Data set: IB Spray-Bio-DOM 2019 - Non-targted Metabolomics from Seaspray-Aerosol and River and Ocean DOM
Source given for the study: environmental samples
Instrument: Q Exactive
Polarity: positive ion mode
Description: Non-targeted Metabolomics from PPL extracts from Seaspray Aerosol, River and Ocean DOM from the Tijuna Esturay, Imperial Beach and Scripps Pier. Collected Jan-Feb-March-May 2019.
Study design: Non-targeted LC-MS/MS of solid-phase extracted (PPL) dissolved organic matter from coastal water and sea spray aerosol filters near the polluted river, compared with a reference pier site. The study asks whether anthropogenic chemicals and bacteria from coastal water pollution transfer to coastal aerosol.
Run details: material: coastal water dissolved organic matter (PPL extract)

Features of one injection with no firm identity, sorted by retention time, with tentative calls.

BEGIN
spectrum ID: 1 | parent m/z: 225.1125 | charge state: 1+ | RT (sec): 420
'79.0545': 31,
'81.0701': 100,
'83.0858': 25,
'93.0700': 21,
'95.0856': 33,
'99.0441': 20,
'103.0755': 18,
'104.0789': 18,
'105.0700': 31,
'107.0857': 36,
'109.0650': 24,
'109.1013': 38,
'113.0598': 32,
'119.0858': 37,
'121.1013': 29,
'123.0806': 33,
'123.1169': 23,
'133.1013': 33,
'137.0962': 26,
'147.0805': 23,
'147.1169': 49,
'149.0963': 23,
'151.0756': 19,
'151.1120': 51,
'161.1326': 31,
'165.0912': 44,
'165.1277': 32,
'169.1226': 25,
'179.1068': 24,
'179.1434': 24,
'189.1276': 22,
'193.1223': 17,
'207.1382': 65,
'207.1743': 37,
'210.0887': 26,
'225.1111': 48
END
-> C12H17O4+; most likely C12H16O4 as [M+H]+. No structure assigned.
Fragment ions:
- 79.0545 C6H7+
- 81.0701 C6H9+
- 83.0858 C6H11+
- 93.0700 C7H9+
- 95.0856 C7H11+
- 99.0441 C5H7O2+
- 103.0755 C5H11O2+
- 105.0700 C8H9+
- 107.0857 C8H11+
- 109.0650 C7H9O+
- 109.1013 C8H13+
- 113.0598 C6H9O2+
- 119.0858 C9H11+
- 121.1013 C9H13+
- 123.0806 C8H11O+
- 123.1169 C9H15+
- 137.0962 C9H13O+
- 147.0805 C10H11O+
- 147.1169 C11H15+
- 149.0963 C10H13O+
- 151.0756 C9H11O2+
- 151.1120 C10H15O+
- 165.0912 C10H13O2+
- 169.1226 C10H17O2+
- 179.1068 C11H15O2+
- 210.0887 C11H14O4+•
- 225.1111 C12H17O4+ (precursor)

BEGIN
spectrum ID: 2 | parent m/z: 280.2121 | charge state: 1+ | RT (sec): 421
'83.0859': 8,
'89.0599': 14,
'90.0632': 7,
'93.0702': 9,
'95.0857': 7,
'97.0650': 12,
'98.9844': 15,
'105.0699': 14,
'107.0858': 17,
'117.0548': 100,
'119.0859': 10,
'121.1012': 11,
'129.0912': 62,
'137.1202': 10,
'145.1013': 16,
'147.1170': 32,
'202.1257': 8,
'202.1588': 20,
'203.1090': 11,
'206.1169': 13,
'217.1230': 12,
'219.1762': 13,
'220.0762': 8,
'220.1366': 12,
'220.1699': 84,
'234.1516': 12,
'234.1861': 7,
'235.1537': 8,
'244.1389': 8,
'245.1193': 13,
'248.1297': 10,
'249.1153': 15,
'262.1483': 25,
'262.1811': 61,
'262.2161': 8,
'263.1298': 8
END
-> Ion formula C13H30NO5+; adduct and structure open. This scan alone may not settle the call.

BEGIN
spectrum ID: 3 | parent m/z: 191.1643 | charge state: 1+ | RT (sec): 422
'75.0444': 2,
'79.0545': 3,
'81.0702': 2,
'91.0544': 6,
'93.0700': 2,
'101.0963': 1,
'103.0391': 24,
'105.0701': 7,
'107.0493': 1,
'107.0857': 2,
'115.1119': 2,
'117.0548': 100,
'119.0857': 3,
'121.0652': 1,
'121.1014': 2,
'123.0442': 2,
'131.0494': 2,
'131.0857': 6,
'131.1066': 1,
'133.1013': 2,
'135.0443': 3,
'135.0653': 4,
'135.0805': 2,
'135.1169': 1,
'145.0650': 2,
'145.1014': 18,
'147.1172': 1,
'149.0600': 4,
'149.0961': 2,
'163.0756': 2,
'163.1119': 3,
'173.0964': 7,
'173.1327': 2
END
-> Ion formula probably C10H23O3+. This scan alone may not settle the call. Some main peaks are unassigned, so the spectrum may be mixed.

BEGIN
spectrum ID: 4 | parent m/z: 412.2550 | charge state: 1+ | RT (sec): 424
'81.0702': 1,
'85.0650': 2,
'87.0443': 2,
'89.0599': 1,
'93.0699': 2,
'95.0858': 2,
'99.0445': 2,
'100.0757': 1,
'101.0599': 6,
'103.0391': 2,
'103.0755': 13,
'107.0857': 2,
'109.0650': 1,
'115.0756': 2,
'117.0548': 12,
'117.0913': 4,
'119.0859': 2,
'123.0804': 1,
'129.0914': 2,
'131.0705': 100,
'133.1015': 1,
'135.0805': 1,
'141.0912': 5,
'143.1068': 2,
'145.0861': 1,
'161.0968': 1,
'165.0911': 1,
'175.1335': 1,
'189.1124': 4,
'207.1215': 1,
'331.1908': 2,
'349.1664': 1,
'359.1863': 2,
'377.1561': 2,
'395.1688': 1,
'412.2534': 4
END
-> C18H38NO9+; most likely C18H34O9 as [M+NH4]+. No structure assigned.
Fragment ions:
- 101.0599 C5H9O2+
- 103.0755 C5H11O2+
- 117.0548 C5H9O3+
- 131.0705 C6H11O3+
- 141.0912 C8H13O2+
- 412.2534 C18H38NO9+ (precursor)

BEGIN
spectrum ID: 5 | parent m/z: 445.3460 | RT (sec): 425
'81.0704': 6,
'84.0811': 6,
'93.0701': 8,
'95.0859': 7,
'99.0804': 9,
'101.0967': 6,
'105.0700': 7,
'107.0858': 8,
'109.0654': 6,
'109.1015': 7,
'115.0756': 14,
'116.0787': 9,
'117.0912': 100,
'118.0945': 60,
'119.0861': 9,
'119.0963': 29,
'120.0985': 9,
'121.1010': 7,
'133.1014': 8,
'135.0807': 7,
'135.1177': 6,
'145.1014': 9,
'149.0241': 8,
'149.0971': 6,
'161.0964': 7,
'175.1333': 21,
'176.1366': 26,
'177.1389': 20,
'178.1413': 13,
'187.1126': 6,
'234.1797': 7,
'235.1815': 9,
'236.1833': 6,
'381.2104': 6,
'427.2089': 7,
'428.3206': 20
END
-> Neutral losses: NH3 to 428.3206. Fragments with one fitting formula: 145.1014 C11H13+, 135.0807 C9H11O+, 121.1010 C9H13+, 119.0861 C9H11+, 117.0912 C6H13O2+, 115.0756 C6H11O2+, 109.1015 C8H13+, 109.0654 C7H9O+, 107.0858 C8H11+, 105.0700 C8H9+, 101.0967 C6H13O+, 99.0804 C6H11O+, 95.0859 C7H11+, 93.0701 C7H9+, 84.0811 C5H10N+, 81.0704 C6H9+. Formula: undetermined. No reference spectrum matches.

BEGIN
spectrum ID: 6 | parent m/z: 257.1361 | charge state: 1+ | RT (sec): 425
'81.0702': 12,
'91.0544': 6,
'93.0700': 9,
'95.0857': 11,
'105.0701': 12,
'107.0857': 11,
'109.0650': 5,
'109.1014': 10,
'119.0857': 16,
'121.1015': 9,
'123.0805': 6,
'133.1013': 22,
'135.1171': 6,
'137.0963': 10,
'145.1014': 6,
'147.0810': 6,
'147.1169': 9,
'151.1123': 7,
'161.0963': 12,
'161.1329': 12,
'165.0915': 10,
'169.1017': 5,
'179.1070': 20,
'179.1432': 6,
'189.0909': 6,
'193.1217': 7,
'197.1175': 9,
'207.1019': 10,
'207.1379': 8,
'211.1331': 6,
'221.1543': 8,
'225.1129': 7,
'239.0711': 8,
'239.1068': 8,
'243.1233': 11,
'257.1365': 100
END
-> C11H22NaO5+; most likely C11H22O5 as [M+Na]+. No structure assigned. Another ion of the same compound would help confirm this.
Fragment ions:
- 81.0702 C6H9+
- 91.0544 C7H7+
- 93.0700 C7H9+
- 95.0857 C7H11+
- 105.0701 C8H9+
- 107.0857 C8H11+
- 109.0650 C7H9O+
- 109.1014 C8H13+
- 119.0857 C9H11+
- 121.1015 C9H13+
- 123.0805 C8H11O+
- 135.1171 C10H15+
- 137.0963 C9H13O+
- 147.0810 C10H11O+
- 151.1123 C10H15O+
- 161.0963 C11H13O+
- 165.0915 C10H13O2+
- 179.1070 C11H15O2+
- 197.1175 C11H17O3+
- 257.1365 C11H22NaO5+ (precursor)

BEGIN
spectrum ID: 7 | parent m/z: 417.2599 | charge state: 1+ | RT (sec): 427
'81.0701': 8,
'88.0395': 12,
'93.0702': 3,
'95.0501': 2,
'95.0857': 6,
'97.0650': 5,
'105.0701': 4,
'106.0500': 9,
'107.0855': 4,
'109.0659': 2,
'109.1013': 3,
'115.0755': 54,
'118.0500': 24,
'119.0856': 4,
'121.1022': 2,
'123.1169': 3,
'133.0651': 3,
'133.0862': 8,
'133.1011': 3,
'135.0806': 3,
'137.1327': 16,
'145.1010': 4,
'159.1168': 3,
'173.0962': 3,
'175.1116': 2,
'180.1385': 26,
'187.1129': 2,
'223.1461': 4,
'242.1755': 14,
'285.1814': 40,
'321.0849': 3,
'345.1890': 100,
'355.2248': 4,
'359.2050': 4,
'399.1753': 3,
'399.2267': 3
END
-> C20H37N2O7+; most likely C20H36N2O7 as [M+H]+. No structure assigned.
Fragment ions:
- 81.0701 C6H9+
- 88.0395 C3H6NO2+
- 95.0857 C7H11+
- 97.0650 C6H9O+
- 106.0500 C3H8NO3+
- 107.0855 C8H11+
- 115.0755 C6H11O2+
- 118.0500 C4H8NO3+
- 137.1327 C10H17+
- 180.1385 C11H18NO+
- 242.1755 C13H24NO3+
- 285.1814 C14H25N2O4+

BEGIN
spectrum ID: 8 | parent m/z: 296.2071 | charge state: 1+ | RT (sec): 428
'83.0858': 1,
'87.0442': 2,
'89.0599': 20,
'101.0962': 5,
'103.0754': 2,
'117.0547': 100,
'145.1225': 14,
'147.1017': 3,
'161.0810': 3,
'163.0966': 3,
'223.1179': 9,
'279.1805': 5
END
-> [M+NH4]+ of C13H26O6; best candidate, uncertain: methyl 2-[2-[2-(2-butoxyethoxy)ethoxy]ethoxy]acetate, CCCCOCCOCCOCCOCC(=O)OC.
Possible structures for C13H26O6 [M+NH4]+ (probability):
- methyl 2-[2-[2-(2-butoxyethoxy)ethoxy]ethoxy]acetate, CCCCOCCOCCOCCOCC(=O)OC (0.66)
- none of these (0.34)
Fragment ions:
- 89.0599 C4H9O2+
- 101.0962 C6H13O+
- 117.0547 C5H9O3+
- 145.1225 C8H17O2+
- 223.1179 C9H19O6+
- 279.1805 C13H27O6+
